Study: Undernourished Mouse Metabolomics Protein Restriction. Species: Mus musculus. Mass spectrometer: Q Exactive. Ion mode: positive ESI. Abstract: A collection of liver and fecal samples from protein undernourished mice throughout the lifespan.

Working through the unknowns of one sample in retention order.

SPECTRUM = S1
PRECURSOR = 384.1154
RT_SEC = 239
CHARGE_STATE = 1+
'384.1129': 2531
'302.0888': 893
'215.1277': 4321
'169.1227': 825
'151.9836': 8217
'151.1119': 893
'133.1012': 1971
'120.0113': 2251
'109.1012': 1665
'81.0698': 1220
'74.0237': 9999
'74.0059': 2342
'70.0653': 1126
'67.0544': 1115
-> Ranked ion formulas (unconfirmed): C14H26NO7S2+ 0.82. Top candidate: [M+H]+ of C14H25NO7S2. Under C14H26NO7S2+: fragment formulas: 302.0888 C13H20NO3S2+, 215.1277 C11H19O4+, 169.1227 C10H17O2+, 151.1119 C10H15O+, 133.1012 C10H13+, 120.0113 C3H6NO2S+, 109.1012 C8H13+, 81.0698 C6H9+, 74.0237 C2H4NO2+, 74.0059 C2H4NS+, 70.0653 C4H8N+, 67.0544 C5H7+.

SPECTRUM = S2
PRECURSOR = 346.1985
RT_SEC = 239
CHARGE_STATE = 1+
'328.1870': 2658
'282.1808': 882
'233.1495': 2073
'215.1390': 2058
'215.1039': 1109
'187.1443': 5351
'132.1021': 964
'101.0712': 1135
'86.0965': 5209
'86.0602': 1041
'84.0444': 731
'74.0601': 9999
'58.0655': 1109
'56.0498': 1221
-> Best ion formula, uncertain: C15H28N3O6+.
Ranked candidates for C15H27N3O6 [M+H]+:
- CCC(C)C(NC(=O)C(NC(=O)C(C)NC(C)=O)C(C)O)C(=O)O (in silico) (12%)
- something else (88%)
Peaks:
- 56.0498 C3H6N+
- 58.0655 C3H8N+
- 74.0601 C3H8NO+
- 84.0444 C4H6NO+
- 86.0602 C4H8NO+
- 86.0965 C5H12N+
- 101.0712 C4H9N2O+
- 132.1021 C6H14NO2+
- 187.1443 C9H19N2O2+
- 215.1039 C9H15N2O4+
- 215.1390 C10H19N2O3+
- 233.1495 C10H21N2O4+
- 282.1808 C14H24N3O3+
- 328.1870 C15H26N3O5+

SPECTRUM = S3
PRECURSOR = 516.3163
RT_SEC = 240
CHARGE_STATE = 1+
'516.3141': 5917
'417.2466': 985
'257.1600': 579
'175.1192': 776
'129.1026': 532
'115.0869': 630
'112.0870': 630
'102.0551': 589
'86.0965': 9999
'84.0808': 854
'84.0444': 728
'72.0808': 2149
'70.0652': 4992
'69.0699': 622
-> C22H42N7O7+; most likely C22H41N7O7 as [M+H]+. No structure assigned.
Peaks:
- 69.0699 C5H9+
- 70.0652 C4H8N+
- 72.0808 C4H10N+
- 84.0444 C4H6NO+
- 84.0808 C5H10N+
- 86.0965 C5H12N+
- 102.0551 C4H8NO2+
- 112.0870 C5H10N3+
- 115.0869 C5H11N2O+
- 129.1026 C6H13N2O+
- 175.1192 C6H15N4O2+
- 417.2466 C17H33N6O6+
- 516.3141 C22H42N7O7+ precursor

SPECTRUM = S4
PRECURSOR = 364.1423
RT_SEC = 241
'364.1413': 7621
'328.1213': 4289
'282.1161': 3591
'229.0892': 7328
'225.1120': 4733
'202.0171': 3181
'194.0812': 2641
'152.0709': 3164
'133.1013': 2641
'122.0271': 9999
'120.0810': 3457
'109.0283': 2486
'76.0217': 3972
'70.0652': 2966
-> C15H26NO7S+; most likely C15H25NO7S as [M+H]+. No structure assigned. Class: Carboxylic acids and derivatives.
Ranked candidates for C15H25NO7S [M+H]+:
- NC(CSC(CC(=O)CCCCCCCC(=O)O)C(=O)O)C(=O)O (in silico) (17%)
- something else (83%)
Peaks:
- 70.0652 C4H8N+
- 76.0217 C2H6NS+
- 109.0283 C6H5O2+
- 120.0810 C8H10N+
- 122.0271 C3H8NO2S+
- 133.1013 C10H13+
- 152.0709 C8H10NO2+
- 194.0812 C10H12NO3+
- 202.0171 C7H8NO4S+
- 225.1120 C12H17O4+
- 229.0892 C11H17O3S+
- 282.1161 C14H20NO3S+
- 328.1213 C15H22NO5S+
- 364.1413 C15H26NO7S+ precursor

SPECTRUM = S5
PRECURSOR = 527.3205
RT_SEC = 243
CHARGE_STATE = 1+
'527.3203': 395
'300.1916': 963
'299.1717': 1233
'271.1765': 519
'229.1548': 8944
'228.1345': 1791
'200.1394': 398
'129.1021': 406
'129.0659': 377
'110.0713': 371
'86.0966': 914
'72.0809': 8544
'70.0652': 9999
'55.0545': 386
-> C24H43N6O7+; most likely C24H42N6O7 as [M+H]+. No structure assigned.
Peaks:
- 70.0652 C4H8N+
- 72.0809 C4H10N+
- 86.0966 C5H12N+
- 129.1021 C6H13N2O+
- 228.1345 C10H18N3O3+
- 229.1548 C11H21N2O3+
- 271.1765 C12H23N4O3+
- 299.1717 C13H23N4O4+
- 300.1916 C14H26N3O4+
- 527.3203 C24H43N6O7+ precursor

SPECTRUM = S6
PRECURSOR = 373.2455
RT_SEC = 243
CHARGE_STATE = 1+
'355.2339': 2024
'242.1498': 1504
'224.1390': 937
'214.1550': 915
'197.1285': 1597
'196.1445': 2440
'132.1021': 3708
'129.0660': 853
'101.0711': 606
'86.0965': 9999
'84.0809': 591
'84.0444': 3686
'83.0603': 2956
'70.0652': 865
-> [M+H]+ of C17H32N4O5; a weak lead is Gln-Leu-Ile, CCC(C)C(NC(=O)C(CC(C)C)NC(=O)C(N)CCC(N)=O)C(=O)O or something close to it.
Ranked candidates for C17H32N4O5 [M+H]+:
- Gln-Ile-Leu, CCC(C)C(NC(=O)C(N)CCC(N)=O)C(=O)NC(CC(C)C)C(=O)O (8%)
- Gln-Leu-Ile, CCC(C)C(NC(=O)C(CC(C)C)NC(=O)C(N)CCC(N)=O)C(=O)O (5%)
- Gln-Leu-Leu, CC(C)CC(NC(=O)C(CC(C)C)NC(=O)C(N)CCC(N)=O)C(=O)O (5%)
- something else (82%)
Peaks:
- 70.0652 C4H8N+
- 83.0603 C4H7N2+
- 84.0444 C4H6NO+
- 84.0809 C5H10N+
- 86.0965 C5H12N+
- 101.0711 C4H9N2O+
- 129.0660 C5H9N2O2+
- 132.1021 C6H14NO2+
- 196.1445 C10H18N3O+
- 197.1285 C10H17N2O2+
- 214.1550 C10H20N3O2+
- 224.1390 C11H18N3O2+
- 242.1498 C11H20N3O3+
- 355.2339 C17H31N4O4+

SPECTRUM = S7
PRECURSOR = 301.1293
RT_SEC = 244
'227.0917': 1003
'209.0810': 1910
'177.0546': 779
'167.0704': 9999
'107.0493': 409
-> Best ion formula, uncertain: C14H21O7+.
Ranked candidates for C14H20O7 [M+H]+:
- COc1cc(CCC(=O)OCC(O)CO)cc(OC)c1O (in silico) (11%)
- something else (89%)
Peaks:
- 107.0493 C7H7O+
- 167.0704 C9H11O3+
- 209.0810 C11H13O4+
- 227.0917 C11H15O5+

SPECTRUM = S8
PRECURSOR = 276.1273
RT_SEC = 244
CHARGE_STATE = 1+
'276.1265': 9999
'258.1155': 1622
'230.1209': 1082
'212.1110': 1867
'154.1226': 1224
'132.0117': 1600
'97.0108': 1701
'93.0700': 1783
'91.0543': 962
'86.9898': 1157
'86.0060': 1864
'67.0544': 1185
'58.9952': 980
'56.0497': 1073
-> Tentatively 2-(7-carboxyheptyl)-1,3-thiazolidine-4-carboxylic acid, O=C(O)CCCCCCCC1NC(C(=O)O)CS1 (C12H21NO4S, [M+H]+).
Ranked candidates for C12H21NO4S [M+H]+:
- 2-(7-carboxyheptyl)-1,3-thiazolidine-4-carboxylic acid, O=C(O)CCCCCCCC1NC(C(=O)O)CS1 (62%)
- something else (38%)
Peaks:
- 56.0497 C3H6N+
- 58.9952 C2H3S+
- 67.0544 C5H7+
- 86.0060 C3H4NS+
- 86.9898 C3H3OS+
- 91.0543 C7H7+
- 93.0700 C7H9+
- 97.0108 C5H5S+
- 132.0117 C4H6NO2S+
- 154.1226 C9H16NO+
- 212.1110 C11H18NOS+
- 230.1209 C11H20NO2S+
- 258.1155 C12H20NO3S+
- 276.1265 C12H22NO4S+ precursor

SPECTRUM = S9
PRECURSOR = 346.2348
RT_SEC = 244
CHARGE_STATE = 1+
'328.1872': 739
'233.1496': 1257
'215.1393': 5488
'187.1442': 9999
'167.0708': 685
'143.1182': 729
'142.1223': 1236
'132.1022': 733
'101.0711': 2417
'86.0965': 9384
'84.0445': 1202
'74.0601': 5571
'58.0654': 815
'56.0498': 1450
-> [M+H]+ of C16H31N3O5; a weak lead is Thr-Leu-Ile, CCC(C)C(NC(=O)C(CC(C)C)NC(=O)C(N)C(C)O)C(=O)O or something close to it. Class: Polypeptides.
Ranked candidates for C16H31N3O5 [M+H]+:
- Thr-Ile-Ile, CCC(C)C(NC(=O)C(NC(=O)C(N)C(C)O)C(C)CC)C(=O)O (13%)
- Thr-Ile-Leu, CCC(C)C(NC(=O)C(N)C(C)O)C(=O)NC(CC(C)C)C(=O)O (7%)
- Thr-Leu-Ile, CCC(C)C(NC(=O)C(CC(C)C)NC(=O)C(N)C(C)O)C(=O)O (5%)
- something else (75%)
Peaks:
- 56.0498 C3H6N+
- 58.0654 C3H8N+
- 74.0601 C3H8NO+
- 84.0445 C4H6NO+
- 86.0965 C5H12N+
- 101.0711 C4H9N2O+
- 132.1022 C6H14NO2+
- 142.1223 C8H16NO+
- 143.1182 C7H15N2O+
- 167.0708 C9H11O3+
- 187.1442 C9H19N2O2+
- 215.1393 C10H19N2O3+
- 233.1496 C10H21N2O4+

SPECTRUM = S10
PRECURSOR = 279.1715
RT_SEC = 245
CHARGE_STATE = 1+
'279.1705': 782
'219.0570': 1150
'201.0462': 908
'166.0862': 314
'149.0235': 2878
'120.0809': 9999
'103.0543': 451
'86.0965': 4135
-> [M+H]+ of C15H22N2O3; a weak lead is H-Ile-Phe, CCC(C)C(N)C(=O)NC(Cc1ccccc1)C(=O)O or something close to it. Class: Carboxylic acids and derivatives.
Ranked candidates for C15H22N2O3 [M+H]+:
- H-Leu-Phe-OH, CC(C)CC(N)C(=O)NC(Cc1ccccc1)C(=O)O (12%)
- H-Phe-Leu-OH, CC(C)CC(NC(=O)C(N)Cc1ccccc1)C(=O)O (6%)
- H-Ile-Phe, CCC(C)C(N)C(=O)NC(Cc1ccccc1)C(=O)O (5%)
- Phenylalanylisoleucine, CCC(C)C(NC(=O)C(N)Cc1ccccc1)C(=O)O (3%)
- something else (74%)
Peaks:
- 86.0965 C5H12N+
- 103.0543 C8H7+
- 120.0809 C8H10N+
- 149.0235 C8H5O3+
- 279.1705 C15H23N2O3+ precursor

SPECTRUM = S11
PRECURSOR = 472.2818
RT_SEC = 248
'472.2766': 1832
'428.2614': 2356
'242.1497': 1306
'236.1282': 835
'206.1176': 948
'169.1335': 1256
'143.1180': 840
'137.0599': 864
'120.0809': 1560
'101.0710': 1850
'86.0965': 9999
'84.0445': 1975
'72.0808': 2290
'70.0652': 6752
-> C26H38N3O5+; most likely C26H37N3O5 as [M+H]+. No structure assigned. This scan alone may not settle the call.
Ranked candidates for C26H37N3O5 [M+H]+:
- COc1cc(CCC(=O)NCCCN(CCCCN)C(=O)CCc2ccc(O)cc2)ccc1O (in silico) (9%)
- COc1cc(CCC(=O)N(CCCCN)CCCNC(=O)CCc2ccc(O)cc2)ccc1O (in silico) (4%)
- something else (87%)
Peaks:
- 70.0652 C4H8N+
- 72.0808 C4H10N+
- 84.0445 C4H6NO+
- 86.0965 C5H12N+
- 101.0710 C4H9N2O+
- 120.0809 C8H10N+
- 137.0599 C8H9O2+
- 143.1180 C7H15N2O+
- 169.1335 C9H17N2O+
- 206.1176 C12H16NO2+
- 236.1282 C13H18NO3+
- 242.1497 C11H20N3O3+
- 472.2766 C26H38N3O5+ precursor

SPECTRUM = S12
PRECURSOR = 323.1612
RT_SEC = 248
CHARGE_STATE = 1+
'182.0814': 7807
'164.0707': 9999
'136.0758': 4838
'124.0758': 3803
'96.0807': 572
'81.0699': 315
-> Best ion formula, uncertain: C16H23N2O5+.
Peaks:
- 96.0807 C6H10N+
- 124.0758 C7H10NO+
- 136.0758 C8H10NO+
- 164.0707 C9H10NO2+
- 182.0814 C9H12NO3+

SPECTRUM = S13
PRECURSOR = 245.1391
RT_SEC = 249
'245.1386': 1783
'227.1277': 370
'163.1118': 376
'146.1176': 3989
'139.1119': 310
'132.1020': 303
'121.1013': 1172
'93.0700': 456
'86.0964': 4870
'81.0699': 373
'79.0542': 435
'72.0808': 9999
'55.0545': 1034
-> By mass alone: 121.1013 C9H13+, 86.0964 C5H12N+, 72.0808 C4H10N+, 55.0545 C4H7+. Often a marker: 86.0964 (leucine or isoleucine immonium); isomers are possible.

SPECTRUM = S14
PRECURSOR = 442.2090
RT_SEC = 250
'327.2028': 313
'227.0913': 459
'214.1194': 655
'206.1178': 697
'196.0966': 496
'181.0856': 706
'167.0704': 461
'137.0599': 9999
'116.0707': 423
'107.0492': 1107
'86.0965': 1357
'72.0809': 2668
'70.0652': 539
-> Best ion formula, uncertain: C21H32NO9+.
Peaks:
- 107.0492 C7H7O+
- 137.0599 C8H9O2+
- 167.0704 C9H11O3+
- 181.0856 C10H13O3+
- 196.0966 C10H14NO3+
- 206.1178 C12H16NO2+
- 227.0913 C11H15O5+

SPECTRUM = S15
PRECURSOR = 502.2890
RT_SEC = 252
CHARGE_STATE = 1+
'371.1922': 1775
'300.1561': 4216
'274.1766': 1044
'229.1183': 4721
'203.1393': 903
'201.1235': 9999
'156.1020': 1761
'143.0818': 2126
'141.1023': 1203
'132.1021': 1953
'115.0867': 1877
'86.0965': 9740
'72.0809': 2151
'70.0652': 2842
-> C22H40N5O8+; most likely C22H39N5O8 as [M+H]+. No structure assigned.
Peaks:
- 70.0652 C4H8N+
- 72.0809 C4H10N+
- 86.0965 C5H12N+
- 115.0867 C5H11N2O+
- 132.1021 C6H14NO2+
- 141.1023 C7H13N2O+
- 143.0818 C6H11N2O2+
- 156.1020 C8H14NO2+
- 201.1235 C9H17N2O3+
- 203.1393 C9H19N2O3+
- 229.1183 C10H17N2O4+
- 274.1766 C12H24N3O4+
- 300.1561 C13H22N3O5+
- 371.1922 C16H27N4O6+

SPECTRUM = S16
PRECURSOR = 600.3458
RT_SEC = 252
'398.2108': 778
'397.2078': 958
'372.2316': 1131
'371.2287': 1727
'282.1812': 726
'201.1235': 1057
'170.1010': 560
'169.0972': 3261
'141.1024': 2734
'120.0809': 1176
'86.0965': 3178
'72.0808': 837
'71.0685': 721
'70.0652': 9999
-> C27H47N6O9+; most likely C27H46N6O9 as [M+H]+. No structure assigned. Class: Polypeptides. The selected precursor is its M+1 isotope peak.

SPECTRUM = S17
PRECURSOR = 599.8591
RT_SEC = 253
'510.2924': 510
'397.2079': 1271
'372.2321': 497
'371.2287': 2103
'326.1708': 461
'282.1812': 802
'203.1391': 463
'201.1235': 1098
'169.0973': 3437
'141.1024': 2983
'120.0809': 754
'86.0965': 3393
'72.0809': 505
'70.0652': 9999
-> By mass alone: 169.0973 C8H13N2O2+, 141.1024 C7H13N2O+, 120.0809 C8H10N+, 86.0965 C5H12N+, 72.0809 C4H10N+, 70.0652 C4H8N+. Often a marker: 86.0965 (leucine or isoleucine immonium), 70.0652 (proline immonium); isomers are possible.

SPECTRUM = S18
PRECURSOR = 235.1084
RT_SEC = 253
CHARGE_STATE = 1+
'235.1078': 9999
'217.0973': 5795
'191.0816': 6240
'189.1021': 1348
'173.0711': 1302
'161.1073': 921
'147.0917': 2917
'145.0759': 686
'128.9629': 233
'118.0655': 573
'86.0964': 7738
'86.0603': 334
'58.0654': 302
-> The ion is C12H15N2O3+. This scan alone may not settle the call.
Peaks:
- 86.0603 C4H8NO+
- 118.0655 C8H8N+
- 145.0759 C9H9N2+
- 147.0917 C9H11N2+
- 161.1073 C10H13N2+
- 173.0711 C10H9N2O+
- 189.1021 C11H13N2O+
- 191.0816 C10H11N2O2+
- 217.0973 C12H13N2O2+
- 235.1078 C12H15N2O3+ precursor

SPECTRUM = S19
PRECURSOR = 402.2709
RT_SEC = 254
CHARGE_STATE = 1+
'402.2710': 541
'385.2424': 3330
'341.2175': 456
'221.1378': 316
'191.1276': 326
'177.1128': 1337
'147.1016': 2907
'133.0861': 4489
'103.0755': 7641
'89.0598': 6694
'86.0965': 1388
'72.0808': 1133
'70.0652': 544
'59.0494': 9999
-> Tentatively COCCOCCOCCOCCOCCOCCOCCOCCO (C17H36O9, [M+NH4]+). Class: Organooxygen compounds.
Ranked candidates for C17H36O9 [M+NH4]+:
- COCCOCCOCCOCCOCCOCCOCCOCCO (70%)
- something else (30%)
Peaks:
- 59.0494 C3H7O+
- 89.0598 C4H9O2+
- 103.0755 C5H11O2+
- 133.0861 C6H13O3+
- 147.1016 C7H15O3+
- 177.1128 C8H17O4+
- 341.2175 C15H33O8+
- 385.2424 C17H37O9+
- 402.2710 C17H40NO9+ precursor

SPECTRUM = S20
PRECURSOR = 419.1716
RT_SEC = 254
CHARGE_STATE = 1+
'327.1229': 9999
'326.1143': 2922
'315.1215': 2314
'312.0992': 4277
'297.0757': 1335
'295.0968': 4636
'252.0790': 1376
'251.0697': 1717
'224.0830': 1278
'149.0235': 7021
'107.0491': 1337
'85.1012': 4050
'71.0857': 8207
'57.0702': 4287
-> Ranked ion formulas (unconfirmed): C23H23N4O4+ 0.48. By mass alone: 107.0491 C7H7O+, 85.1012 C6H13+, 71.0857 C5H11+, 57.0702 C4H9+.

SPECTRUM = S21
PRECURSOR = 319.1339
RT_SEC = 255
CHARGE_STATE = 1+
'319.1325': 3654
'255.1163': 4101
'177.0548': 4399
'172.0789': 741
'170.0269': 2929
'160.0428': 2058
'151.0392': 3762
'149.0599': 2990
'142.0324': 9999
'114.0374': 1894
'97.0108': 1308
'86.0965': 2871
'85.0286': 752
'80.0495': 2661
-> Ranked ion formulas (unconfirmed): C13H23N2O5S+ 0.53. Top candidate: [M+H]+ of C13H22N2O5S. Under C13H23N2O5S+: peaks explained: 255.1163 C12H19N2O2S+, 177.0548 C10H9O3+, 172.0789 C8H14NOS+, 170.0269 C7H8NO2S+, 160.0428 C6H10NO2S+, 151.0392 C8H7O3+, 149.0599 C9H9O2+, 142.0324 C6H8NOS+, 114.0374 C5H8NS+, 97.0108 C5H5S+, 86.0965 C5H12N+, 85.0286 C4H5O2+, 80.0495 C5H6N+.

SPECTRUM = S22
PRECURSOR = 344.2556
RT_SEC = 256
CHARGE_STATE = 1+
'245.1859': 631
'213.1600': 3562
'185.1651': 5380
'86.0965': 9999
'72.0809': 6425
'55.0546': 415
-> [M+H]+ of C17H33N3O4; a weak lead is Val-Leu-Ile, CCC(C)C(NC(=O)C(CC(C)C)NC(=O)C(N)C(C)C)C(=O)O or something close to it.
Ranked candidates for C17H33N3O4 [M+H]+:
- Val-Ile-Ile, CCC(C)C(NC(=O)C(NC(=O)C(N)C(C)C)C(C)CC)C(=O)O (6%)
- Val-Ile-Leu, CCC(C)C(NC(=O)C(N)C(C)C)C(=O)NC(CC(C)C)C(=O)O (4%)
- Val-Leu-Ile, CCC(C)C(NC(=O)C(CC(C)C)NC(=O)C(N)C(C)C)C(=O)O (3%)
- something else (87%)
Peaks:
- 55.0546 C4H7+
- 72.0809 C4H10N+
- 86.0965 C5H12N+
- 185.1651 C10H21N2O+
- 213.1600 C11H21N2O2+
- 245.1859 C12H25N2O3+

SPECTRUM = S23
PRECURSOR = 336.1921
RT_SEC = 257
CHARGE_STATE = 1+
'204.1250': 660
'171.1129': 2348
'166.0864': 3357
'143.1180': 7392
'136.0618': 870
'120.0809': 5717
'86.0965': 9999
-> [M+H]+ of C17H25N3O4; a weak lead is Gly-Leu-Phe, CC(C)CC(NC(=O)CN)C(=O)NC(Cc1ccccc1)C(=O)O or something close to it.
Ranked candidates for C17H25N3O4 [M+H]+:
- Gly-Ile-Phe, CCC(C)C(NC(=O)CN)C(=O)NC(Cc1ccccc1)C(=O)O (22%)
- Gly-Leu-Phe, CC(C)CC(NC(=O)CN)C(=O)NC(Cc1ccccc1)C(=O)O (19%)
- something else (59%)
Peaks:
- 86.0965 C5H12N+
- 120.0809 C8H10N+
- 143.1180 C7H15N2O+
- 166.0864 C9H12NO2+
- 171.1129 C8H15N2O2+

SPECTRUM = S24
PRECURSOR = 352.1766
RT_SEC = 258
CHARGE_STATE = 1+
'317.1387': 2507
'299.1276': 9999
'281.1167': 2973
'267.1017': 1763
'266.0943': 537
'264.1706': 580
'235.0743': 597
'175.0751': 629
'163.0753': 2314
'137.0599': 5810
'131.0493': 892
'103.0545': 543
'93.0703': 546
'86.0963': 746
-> C18H26NO6+; most likely C18H22O6 as [M+NH4]+. No structure assigned.
Peaks:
- 93.0703 C7H9+
- 103.0545 C8H7+
- 131.0493 C9H7O+
- 137.0599 C8H9O2+
- 163.0753 C10H11O2+
- 175.0751 C11H11O2+
- 267.1017 C17H15O3+
- 281.1167 C18H17O3+
- 299.1276 C18H19O4+
- 317.1387 C18H21O5+

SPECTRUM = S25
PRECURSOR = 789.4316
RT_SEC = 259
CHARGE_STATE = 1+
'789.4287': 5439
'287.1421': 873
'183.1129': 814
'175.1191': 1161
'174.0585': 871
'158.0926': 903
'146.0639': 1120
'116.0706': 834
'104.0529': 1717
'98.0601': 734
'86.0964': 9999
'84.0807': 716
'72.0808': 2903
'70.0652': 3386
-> Best ion formula, uncertain: C33H61N10O10S+.
Peaks:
- 70.0652 C4H8N+
- 72.0808 C4H10N+
- 84.0807 C5H10N+
- 86.0964 C5H12N+
- 98.0601 C5H8NO+
- 104.0529 C4H10NS+
- 116.0706 C5H10NO2+
- 146.0639 C6H12NOS+
- 158.0926 C6H12N3O2+
- 174.0585 C7H12NO2S+
- 175.1191 C6H15N4O2+
- 789.4287 C33H61N10O10S+ precursor

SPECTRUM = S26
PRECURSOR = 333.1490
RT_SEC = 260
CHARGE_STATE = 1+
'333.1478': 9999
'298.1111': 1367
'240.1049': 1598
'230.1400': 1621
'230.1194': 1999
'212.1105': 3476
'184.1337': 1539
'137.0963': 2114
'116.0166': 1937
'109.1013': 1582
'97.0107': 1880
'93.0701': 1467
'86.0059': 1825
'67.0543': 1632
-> C14H25N2O5S+; most likely C14H24N2O5S as [M+H]+. No structure assigned.
Ranked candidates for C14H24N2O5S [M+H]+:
- O=C(O)CCCCCCCC1NC(C(=O)NCC(=O)O)CS1 (in silico) (17%)
- something else (83%)
Peaks:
- 67.0543 C5H7+
- 86.0059 C3H4NS+
- 93.0701 C7H9+
- 97.0107 C5H5S+
- 109.1013 C8H13+
- 116.0166 C4H6NOS+
- 137.0963 C9H13O+
- 184.1337 C10H18NO2+
- 212.1105 C11H18NOS+
- 240.1049 C12H18NO2S+
- 298.1111 C14H20NO4S+
- 333.1478 C14H25N2O5S+ precursor

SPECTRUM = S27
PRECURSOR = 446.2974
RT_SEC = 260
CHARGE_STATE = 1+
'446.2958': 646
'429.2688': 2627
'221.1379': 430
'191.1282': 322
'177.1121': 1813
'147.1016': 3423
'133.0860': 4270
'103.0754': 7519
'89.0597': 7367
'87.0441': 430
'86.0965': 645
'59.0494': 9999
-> Likely nonaethylene glycol monomethyl ether, COCCOCCOCCOCCOCCOCCOCCOCCOCCO (C19H40O10, [M+NH4]+). Class: Organooxygen compounds.
Ranked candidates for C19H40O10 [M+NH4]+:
- nonaethylene glycol monomethyl ether, COCCOCCOCCOCCOCCOCCOCCOCCOCCO (74%)
- something else (26%)
Peaks:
- 59.0494 C3H7O+
- 87.0441 C4H7O2+
- 89.0597 C4H9O2+
- 103.0754 C5H11O2+ from *CCOCCOC
- 133.0860 C6H13O3+
- 147.1016 C7H15O3+ from *CCOCCOCCOC
- 177.1121 C8H17O4+
- 221.1379 C10H21O5+
- 429.2688 C19H41O10+
- 446.2958 C19H44NO10+ precursor

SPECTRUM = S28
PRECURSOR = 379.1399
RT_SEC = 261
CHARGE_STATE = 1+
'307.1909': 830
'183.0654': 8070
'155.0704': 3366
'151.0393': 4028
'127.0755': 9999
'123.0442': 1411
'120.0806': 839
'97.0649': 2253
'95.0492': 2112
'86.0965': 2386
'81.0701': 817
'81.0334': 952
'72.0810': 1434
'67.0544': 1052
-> By mass alone: 155.0704 C8H11O3+, 127.0755 C7H11O2+, 123.0442 C7H7O2+, 120.0806 C8H10N+, 97.0649 C6H9O+, 95.0492 C6H7O+, 86.0965 C5H12N+, 81.0701 C6H9+, 81.0334 C5H5O+, 72.0810 C4H10N+, 67.0544 C5H7+. Often a marker: 86.0965 (leucine or isoleucine immonium); isomers are possible.

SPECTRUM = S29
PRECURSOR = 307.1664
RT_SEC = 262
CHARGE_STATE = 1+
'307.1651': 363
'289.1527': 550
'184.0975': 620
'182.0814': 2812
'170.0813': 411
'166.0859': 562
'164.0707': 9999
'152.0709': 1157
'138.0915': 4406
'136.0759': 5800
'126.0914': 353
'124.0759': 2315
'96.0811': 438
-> Best ion formula, uncertain: C16H23N2O4+.
Peaks:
- 96.0811 C6H10N+
- 124.0759 C7H10NO+
- 136.0759 C8H10NO+
- 138.0915 C8H12NO+
- 152.0709 C8H10NO2+
- 164.0707 C9H10NO2+
- 166.0859 C9H12NO2+
- 170.0813 C8H12NO3+
- 182.0814 C9H12NO3+
- 184.0975 C9H14NO3+
- 307.1651 C16H23N2O4+ precursor
